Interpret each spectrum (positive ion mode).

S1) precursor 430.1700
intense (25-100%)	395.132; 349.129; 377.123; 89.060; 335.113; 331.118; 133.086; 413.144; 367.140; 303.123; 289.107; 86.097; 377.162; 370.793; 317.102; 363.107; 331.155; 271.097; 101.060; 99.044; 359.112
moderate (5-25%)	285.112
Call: The ion is C19H28NO10+. Confidence 1.00. Retention 4.2 min.
Peak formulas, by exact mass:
- 89.060: C4H9O2+
- 99.044: C5H7O2+
- 101.060: C5H9O2+
- 133.086: C6H13O3+
- 271.097: C16H15O4+
- 285.112: C17H17O4+
- 289.107: C16H17O5+
- 303.123: C17H19O5+
- 317.102: C17H17O6+
- 331.118: C18H19O6+ loss of CH9NO4
- 335.113: C17H19O7+ loss of C2H9NO3
- 349.129: C18H21O7+ loss of CH7NO3
- 363.107: C18H19O8+ loss of CH9NO2
- 367.140: C18H23O8+ loss of CH5NO2
- 377.123: C19H21O8+ loss of 2 H2O + NH3
- 413.144: C19H25O10+ loss of NH3

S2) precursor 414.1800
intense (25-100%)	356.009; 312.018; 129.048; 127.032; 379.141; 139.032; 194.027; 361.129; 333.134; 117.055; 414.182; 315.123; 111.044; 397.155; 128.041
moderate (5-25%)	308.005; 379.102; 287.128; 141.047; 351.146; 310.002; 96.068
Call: Likely metal adduct ion. A better scan would help confirm this. Confidence 0.70. Retention 3.9 min.

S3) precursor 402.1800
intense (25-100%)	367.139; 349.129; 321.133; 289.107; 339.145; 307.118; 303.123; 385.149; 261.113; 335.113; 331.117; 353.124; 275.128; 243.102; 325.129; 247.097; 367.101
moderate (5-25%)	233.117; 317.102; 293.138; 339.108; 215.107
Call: Probably not a sample metabolite as such: calcium adduct ion, CaC17H32NO7+. Confidence 0.85. Retention 4.6 min.

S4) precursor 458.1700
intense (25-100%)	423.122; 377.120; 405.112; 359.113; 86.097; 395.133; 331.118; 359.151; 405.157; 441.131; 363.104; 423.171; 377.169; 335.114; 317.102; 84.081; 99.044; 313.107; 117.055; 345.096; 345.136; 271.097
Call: Low-mass fragments fit 117.055 C5H9O3+, 99.044 C5H7O2+, 86.097 C5H12N+, 84.081 C5H10N+. Commonly read as 86.097 (leucine or isoleucine immonium), 84.081 (lysine or pipecolate immonium), though other structures fit. Formula: undetermined. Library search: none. Retention 3.9 min.

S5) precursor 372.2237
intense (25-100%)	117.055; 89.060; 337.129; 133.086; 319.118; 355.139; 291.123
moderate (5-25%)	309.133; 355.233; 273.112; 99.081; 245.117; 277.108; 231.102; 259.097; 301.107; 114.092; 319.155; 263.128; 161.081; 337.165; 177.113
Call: Low-mass fragments fit 161.081 C7H13O4+, 133.086 C6H13O3+, 117.055 C5H9O3+, 114.092 C6H12NO+, 99.081 C6H11O+, 89.060 C4H9O2+. Commonly read as 133.086 (polyethylene glycol unit), 89.060 (polyethylene glycol unit), though other structures fit. Formula: undetermined. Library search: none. Retention 4.1 min.

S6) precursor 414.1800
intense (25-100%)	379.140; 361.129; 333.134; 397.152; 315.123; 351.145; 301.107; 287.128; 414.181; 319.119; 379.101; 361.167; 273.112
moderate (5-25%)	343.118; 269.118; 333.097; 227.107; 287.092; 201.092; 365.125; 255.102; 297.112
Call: Likely metal adduct ion. Confidence 0.74. Retention 4.2 min.

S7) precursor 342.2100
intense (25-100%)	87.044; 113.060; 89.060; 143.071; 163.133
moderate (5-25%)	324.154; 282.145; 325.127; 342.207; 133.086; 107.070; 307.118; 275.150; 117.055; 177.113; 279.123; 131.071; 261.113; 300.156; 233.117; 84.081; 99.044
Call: Low-mass fragments fit 163.133 C8H19O3+, 143.071 C7H11O3+, 133.086 C6H13O3+, 131.071 C6H11O3+, 117.055 C5H9O3+, 113.060 C6H9O2+, 107.070 C4H11O3+, 99.044 C5H7O2+, 89.060 C4H9O2+, 87.044 C4H7O2+, 84.081 C5H10N+. Commonly read as 89.060 (polyethylene glycol unit), though other structures fit. Formula: undetermined. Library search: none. Retention 4.0 min.

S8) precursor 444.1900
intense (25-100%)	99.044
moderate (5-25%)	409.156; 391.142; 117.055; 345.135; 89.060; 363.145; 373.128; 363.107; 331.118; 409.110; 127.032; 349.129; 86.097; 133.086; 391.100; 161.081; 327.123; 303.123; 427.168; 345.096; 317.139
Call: Low-mass fragments fit 161.081 C7H13O4+, 133.086 C6H13O3+, 117.055 C5H9O3+, 99.044 C5H7O2+, 89.060 C4H9O2+, 86.097 C5H12N+. Candidate ion formulas, none certain: C19H31N3O7P+, score 0.21. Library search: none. Retention 3.9 min.

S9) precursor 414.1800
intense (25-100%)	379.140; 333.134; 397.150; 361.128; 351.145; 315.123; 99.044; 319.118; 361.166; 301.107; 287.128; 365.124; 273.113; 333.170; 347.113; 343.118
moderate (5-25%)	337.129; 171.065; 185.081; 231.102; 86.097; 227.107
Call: Likely metal adduct ion. Confidence 0.74. Retention 4.5 min.

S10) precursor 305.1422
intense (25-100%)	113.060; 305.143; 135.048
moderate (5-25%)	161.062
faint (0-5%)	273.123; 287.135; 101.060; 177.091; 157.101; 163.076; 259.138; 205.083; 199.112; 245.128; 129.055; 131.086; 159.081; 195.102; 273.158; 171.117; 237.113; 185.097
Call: Best ion formula, uncertain: C14H25O5S+. Confidence 0.76. Retention 4.4 min.
Peak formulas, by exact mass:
- 113.060: C6H9O2+
- 135.048: C5H11O2S+
- 161.062: C7H13O2S+
- 305.143: C14H25O5S+ precursor

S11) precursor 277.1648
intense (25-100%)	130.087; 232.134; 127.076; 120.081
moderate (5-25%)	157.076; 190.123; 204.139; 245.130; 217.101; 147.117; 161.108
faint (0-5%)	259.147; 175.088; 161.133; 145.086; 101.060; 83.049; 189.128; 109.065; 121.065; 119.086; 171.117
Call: Low-mass fragments fit 161.108 C10H13N2+, 157.076 C10H9N2+, 130.087 C6H12NO2+, 127.076 C7H11O2+, 120.081 C8H10N+. Commonly read as 120.081 (phenylalanine immonium), though other structures fit. Formula: undetermined. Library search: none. Retention 4.4 min.

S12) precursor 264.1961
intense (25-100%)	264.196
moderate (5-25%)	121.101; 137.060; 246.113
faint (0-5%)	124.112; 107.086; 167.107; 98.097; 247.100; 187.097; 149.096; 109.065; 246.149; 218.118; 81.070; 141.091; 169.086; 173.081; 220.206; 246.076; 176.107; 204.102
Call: Likely formula C16H25NO2 ([M+H]+, ion C16H26NO2+). Confidence 0.83. Retention 3.8 min.
Peak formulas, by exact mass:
- 81.070: C6H9+
- 98.097: C6H12N+
- 107.086: C8H11+
- 109.065: C7H9O+
- 121.101: C9H13+
- 124.112: C8H14N+
- 137.060: C8H9O2+
- 141.091: C8H13O2+
- 149.096: C10H13O+
- 167.107: C10H15O2+ loss of C6H11N
- 176.107: C11H14NO+ loss of C5H12O
- 220.206: C15H26N+ loss of CO2
- 264.196: C16H26NO2+ precursor

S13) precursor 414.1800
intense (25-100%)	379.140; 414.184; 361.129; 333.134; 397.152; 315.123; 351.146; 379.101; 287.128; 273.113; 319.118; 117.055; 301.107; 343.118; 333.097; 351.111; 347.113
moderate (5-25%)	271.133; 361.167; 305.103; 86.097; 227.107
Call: Likely metal adduct ion. Confidence 0.74. Retention 4.0 min.

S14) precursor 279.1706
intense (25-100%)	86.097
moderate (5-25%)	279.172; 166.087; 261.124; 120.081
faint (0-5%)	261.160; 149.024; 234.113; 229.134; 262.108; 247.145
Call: [M+H]+ of C15H22N2O3; a weak lead is H-Leu-Phe-OH, CC(C)CC(N)C(=O)NC(Cc1ccccc1)C(=O)O or something close to it. Likely class: Carboxylic acids and derivatives. Confidence 0.58. Retention 4.0 min.
Ranked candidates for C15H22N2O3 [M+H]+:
- H-Leu-Phe-OH, CC(C)CC(N)C(=O)NC(Cc1ccccc1)C(=O)O, p=22%
- H-Ile-Phe, CCC(C)C(N)C(=O)NC(Cc1ccccc1)C(=O)O, p=7%
- something else, p=71%
Peak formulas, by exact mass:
- 86.097: C5H12N+
- 120.081: C8H10N+
- 166.087: C9H12NO2+
- 279.172: C15H23N2O3+ precursor

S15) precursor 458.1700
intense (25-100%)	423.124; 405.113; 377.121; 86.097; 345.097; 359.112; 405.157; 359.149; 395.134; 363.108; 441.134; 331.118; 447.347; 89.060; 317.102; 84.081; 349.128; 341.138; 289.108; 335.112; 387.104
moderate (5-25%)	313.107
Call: Low-mass fragments fit 89.060 C4H9O2+, 86.097 C5H12N+, 84.081 C5H10N+. Commonly read as 89.060 (polyethylene glycol unit), 86.097 (leucine or isoleucine immonium), 84.081 (lysine or pipecolate immonium), though other structures fit. Formula: undetermined. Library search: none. Retention 3.8 min.

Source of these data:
Source given for the study: environmental samples
Mass spectrometer: Q Exactive
Preparation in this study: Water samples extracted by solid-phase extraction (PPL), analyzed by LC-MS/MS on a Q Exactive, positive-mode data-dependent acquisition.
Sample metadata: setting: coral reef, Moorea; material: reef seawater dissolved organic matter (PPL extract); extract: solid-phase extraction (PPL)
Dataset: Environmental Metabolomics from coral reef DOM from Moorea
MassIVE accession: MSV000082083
